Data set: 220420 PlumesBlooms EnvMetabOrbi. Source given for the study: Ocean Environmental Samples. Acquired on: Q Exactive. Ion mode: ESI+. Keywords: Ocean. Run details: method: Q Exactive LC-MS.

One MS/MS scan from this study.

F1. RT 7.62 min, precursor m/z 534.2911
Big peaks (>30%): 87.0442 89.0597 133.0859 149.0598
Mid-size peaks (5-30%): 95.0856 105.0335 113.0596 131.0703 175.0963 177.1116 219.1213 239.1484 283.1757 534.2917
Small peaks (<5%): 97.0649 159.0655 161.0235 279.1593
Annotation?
Tentative composition C25H44NO11+. (p = 0.87)
